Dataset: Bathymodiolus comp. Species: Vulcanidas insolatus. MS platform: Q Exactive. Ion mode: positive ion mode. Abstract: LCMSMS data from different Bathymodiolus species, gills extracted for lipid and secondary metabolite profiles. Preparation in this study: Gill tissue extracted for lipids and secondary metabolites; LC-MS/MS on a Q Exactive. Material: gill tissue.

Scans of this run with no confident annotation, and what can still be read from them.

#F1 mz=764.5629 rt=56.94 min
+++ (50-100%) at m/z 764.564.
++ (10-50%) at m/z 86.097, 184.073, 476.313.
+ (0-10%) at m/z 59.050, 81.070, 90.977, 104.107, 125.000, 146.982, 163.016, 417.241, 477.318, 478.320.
Fragments with one fitting formula: 104.107 C5H14NO+, 86.097 C5H12N+, 81.070 C6H9+. No confident formula. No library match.

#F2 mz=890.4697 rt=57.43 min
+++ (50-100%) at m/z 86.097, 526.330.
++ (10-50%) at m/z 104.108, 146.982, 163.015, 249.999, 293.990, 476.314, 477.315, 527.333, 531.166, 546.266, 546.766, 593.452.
Fragments with one fitting formula: 104.108 C5H14NO+, 86.097 C5H12N+. No confident formula. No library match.

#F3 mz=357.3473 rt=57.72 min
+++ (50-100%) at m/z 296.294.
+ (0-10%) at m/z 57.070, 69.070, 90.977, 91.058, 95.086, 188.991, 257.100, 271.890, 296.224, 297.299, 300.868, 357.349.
Best ion formula, uncertain: C21H45N2O2+.

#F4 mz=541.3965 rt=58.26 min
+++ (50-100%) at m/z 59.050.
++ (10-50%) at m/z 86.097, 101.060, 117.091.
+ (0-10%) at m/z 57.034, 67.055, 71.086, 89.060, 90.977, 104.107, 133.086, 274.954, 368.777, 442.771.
Fragments with one fitting formula: 117.091 C6H13O2+, 104.107 C5H14NO+, 101.060 C5H9O2+, 89.060 C4H9O2+, 86.097 C5H12N+. No confident formula. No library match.

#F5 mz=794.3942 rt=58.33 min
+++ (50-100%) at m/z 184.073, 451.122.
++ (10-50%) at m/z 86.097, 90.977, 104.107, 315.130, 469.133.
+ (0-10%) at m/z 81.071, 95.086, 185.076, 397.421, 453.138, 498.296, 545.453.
Fragments with one fitting formula: 104.107 C5H14NO+, 95.086 C7H11+, 86.097 C5H12N+. No confident formula. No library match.

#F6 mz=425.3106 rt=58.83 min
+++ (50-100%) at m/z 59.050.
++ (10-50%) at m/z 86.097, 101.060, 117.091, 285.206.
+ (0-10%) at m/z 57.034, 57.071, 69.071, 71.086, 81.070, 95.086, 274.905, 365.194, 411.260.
Fragments with one fitting formula: 117.091 C6H13O2+, 101.060 C5H9O2+, 86.097 C5H12N+. No confident formula. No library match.

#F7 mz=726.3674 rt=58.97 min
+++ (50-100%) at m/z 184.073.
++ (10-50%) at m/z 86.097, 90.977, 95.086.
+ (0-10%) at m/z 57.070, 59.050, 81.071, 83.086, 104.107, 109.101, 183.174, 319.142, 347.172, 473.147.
Fragments with one fitting formula: 109.101 C8H13+, 104.107 C5H14NO+, 95.086 C7H11+, 86.097 C5H12N+, 83.086 C6H11+, 81.071 C6H9+, 57.070 C4H9+. No confident formula. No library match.

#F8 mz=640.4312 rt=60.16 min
+++ (50-100%) at m/z 120.966, 164.008 [C2H8NNaO4P+].
++ (10-50%) at m/z 57.071 [C4H9+], 59.050 [C3H7O+], 67.055 [C5H7+], 81.070 [C6H9+], 83.086 [C6H11+], 90.977, 95.086 [C7H11+], 101.060 [C5H9O2+], 109.101 [C8H13+], 444.765, 499.412, 597.387.
Composition C33H64NNaO7P+; not identified further. Class: Glycerophospholipids. Estimated probability 0.98.
